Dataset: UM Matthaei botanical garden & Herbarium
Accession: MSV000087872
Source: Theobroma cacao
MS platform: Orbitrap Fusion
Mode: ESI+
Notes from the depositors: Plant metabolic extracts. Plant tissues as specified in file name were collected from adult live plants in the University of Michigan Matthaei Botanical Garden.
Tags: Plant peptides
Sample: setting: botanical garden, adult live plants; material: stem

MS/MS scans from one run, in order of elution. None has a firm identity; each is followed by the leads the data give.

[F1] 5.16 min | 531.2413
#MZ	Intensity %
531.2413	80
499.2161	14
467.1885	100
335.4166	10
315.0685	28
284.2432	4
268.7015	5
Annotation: Tentative composition C25H39O12+. This scan alone may not settle the call.

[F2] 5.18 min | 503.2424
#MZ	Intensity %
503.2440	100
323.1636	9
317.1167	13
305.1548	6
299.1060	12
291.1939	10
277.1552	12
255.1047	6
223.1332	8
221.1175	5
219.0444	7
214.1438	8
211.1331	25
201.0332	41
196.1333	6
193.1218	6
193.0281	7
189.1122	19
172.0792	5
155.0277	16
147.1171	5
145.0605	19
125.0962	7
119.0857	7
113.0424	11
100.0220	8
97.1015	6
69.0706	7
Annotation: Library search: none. Candidate ion formulas, none certain: C23H39N2O8S+, score 0.13. Fragments with one fitting formula: 147.1171 C11H15+, 145.0605 C5H9N2O3+, 125.0962 C8H13O+, 119.0857 C9H11+, 97.1015 C7H13+, 69.0706 C5H9+.

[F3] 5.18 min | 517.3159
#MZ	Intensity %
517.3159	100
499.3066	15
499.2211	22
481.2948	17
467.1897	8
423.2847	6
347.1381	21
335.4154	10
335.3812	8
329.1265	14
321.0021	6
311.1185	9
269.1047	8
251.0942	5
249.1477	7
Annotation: Tentative composition C30H45O7+.
